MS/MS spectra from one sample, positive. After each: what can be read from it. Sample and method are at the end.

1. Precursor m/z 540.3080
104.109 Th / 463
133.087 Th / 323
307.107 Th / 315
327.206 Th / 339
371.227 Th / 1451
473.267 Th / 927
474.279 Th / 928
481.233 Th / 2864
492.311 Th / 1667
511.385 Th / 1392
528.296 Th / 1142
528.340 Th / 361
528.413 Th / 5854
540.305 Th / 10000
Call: Ion formula probably C26H48NNaO7P+. A better scan would help confirm this. tR 1.1 min.

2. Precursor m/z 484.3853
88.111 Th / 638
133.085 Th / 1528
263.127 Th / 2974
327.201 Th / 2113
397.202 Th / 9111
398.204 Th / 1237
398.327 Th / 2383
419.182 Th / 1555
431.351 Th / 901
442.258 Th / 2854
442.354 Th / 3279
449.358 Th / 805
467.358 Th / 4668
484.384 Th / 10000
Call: Ion formula probably C24H54NO8+. tR 1.1 min.

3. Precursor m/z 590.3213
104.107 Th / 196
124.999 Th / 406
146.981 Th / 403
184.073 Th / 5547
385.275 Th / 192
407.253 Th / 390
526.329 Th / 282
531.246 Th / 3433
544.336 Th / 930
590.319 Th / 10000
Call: Ion formula probably C30H50NNaO7P+. Likely class: Glycerophospholipids. tR 1.2 min.
Peaks:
146.981 = C2H5NaO4P+
407.253 = C18H41NaO6P+
531.246 = C27H41NaO7P+
590.319 = C30H50NNaO7P+ precursor

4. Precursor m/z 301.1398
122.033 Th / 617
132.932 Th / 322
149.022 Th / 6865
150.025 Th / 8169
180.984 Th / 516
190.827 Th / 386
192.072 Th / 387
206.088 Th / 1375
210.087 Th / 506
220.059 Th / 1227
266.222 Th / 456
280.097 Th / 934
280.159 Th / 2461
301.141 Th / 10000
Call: Ion formula C16H22NaO4+; adduct and structure open. tR 1.2 min.

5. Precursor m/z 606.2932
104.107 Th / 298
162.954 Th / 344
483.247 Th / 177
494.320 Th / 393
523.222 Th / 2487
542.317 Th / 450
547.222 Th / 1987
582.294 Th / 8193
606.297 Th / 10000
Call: Ion formula probably C30H50KNO7P+. This ion alone may not settle the call. tR 1.2 min.

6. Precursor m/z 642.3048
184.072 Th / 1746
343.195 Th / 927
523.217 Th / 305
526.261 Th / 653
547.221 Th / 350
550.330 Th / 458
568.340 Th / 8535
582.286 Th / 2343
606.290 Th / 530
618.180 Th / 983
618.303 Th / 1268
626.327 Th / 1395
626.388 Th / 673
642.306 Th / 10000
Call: Ion formula probably C38H44NO8+. This ion alone may not settle the call. tR 1.2 min.

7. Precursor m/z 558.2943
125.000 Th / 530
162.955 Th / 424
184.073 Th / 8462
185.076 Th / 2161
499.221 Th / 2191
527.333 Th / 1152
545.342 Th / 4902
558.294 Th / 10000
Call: A weak lead: LPC 18:2, C26H50NO7P, [M+K]+. This ion alone may not settle the call. tR 1.2 min.
Peaks:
162.955 = C2H5KO4P+
499.221 = C23H41KO7P+
558.294 = C26H50KNO7P+ precursor

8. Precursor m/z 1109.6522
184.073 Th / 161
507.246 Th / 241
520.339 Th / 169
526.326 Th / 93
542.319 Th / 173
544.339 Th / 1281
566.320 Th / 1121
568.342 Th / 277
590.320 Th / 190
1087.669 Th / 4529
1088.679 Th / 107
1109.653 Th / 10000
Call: Ion formula C56H100N2NaO14P2+; adduct and structure open. This ion alone may not settle the call. tR 1.2 min.

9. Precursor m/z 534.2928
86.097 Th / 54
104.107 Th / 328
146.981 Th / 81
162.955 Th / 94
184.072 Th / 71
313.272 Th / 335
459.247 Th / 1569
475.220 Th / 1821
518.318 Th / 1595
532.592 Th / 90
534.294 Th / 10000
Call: Losses from the precursor: C3H9N to 475.220. Fragments with one fitting formula: 104.107 C5H14NO+. Often a marker: 104.107 (choline); isomers are possible. tR 1.5 min.

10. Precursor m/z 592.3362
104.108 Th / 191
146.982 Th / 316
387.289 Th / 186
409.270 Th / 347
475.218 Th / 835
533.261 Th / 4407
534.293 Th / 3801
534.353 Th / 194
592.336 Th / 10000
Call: C30H52NNaO7P+; most likely C30H52NO7P as [M+Na]+. No structure assigned. Likely class: Glycerophospholipids. tR 1.5 min.
Peaks:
146.982 = C2H5NaO4P+
533.261 = C27H43NaO7P+
534.293 = C27H46NNaO6P+
592.336 = C30H52NNaO7P+ precursor

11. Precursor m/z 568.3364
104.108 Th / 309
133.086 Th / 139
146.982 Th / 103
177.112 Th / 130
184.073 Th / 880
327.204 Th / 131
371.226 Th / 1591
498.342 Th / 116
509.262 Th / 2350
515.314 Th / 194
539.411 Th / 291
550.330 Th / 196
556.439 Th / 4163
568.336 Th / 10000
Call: Ion formula probably C28H52NNaO7P+. tR 1.6 min.

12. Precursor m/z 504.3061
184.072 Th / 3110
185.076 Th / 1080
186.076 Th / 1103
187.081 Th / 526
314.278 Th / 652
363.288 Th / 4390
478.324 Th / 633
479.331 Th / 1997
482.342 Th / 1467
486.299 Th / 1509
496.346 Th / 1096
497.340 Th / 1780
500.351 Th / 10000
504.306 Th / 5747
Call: Ion formula probably C25H47NO7P+. Much of the strong signal is not assigned to this ion. tR 1.6 min.

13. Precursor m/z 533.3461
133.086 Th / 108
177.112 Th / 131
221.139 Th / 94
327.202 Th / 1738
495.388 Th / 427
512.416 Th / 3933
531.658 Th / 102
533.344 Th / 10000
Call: Ion formula probably C26H54KO8+. This ion alone may not settle the call. tR 1.7 min.

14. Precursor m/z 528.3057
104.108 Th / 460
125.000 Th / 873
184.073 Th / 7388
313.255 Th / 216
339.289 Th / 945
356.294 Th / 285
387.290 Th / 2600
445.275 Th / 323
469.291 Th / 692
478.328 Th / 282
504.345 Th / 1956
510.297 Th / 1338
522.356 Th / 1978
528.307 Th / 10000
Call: Ion formula probably C27H47NO7P+. Likely class: Glycerophospholipids. tR 1.7 min.
Peaks:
104.108 = C5H14NO+
125.000 = C2H6O4P+
184.073 = C5H15NO4P+
339.289 = C21H39O3+
387.290 = C25H39O3+
510.297 = C27H45NO6P+
528.307 = C27H47NO7P+ precursor

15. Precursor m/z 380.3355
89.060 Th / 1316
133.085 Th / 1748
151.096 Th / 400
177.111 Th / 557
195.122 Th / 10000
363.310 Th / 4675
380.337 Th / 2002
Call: Likely 3,6,9,12-Tetraoxatetracosan-1-ol, CCCCCCCCCCCCOCCOCCOCCOCCO or a close isomer (C20H42O5, [M+NH4]+). Likely class: Organooxygen compounds. tR 1.8 min.
Peaks:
151.096 = C6H15O4+
195.122 = C8H19O5+
363.310 = C20H43O5+
380.337 = C20H46NO5+ precursor
Possible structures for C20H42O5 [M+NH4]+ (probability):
3,6,9,12-Tetraoxatetracosan-1-ol, CCCCCCCCCCCCOCCOCCOCCOCCO, p=0.79
2-[2-[2-[2-(3-methylundecoxy)ethoxy]ethoxy]ethoxy]ethanol, CCCCCCCCC(C)CCOCCOCCOCCOCCO, p=0.04
none of these, p=0.17

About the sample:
Source: Mus musculus
Sample metadata: time: 10 months; material: plasma; treatment: maternal control diet, no BPA
Project: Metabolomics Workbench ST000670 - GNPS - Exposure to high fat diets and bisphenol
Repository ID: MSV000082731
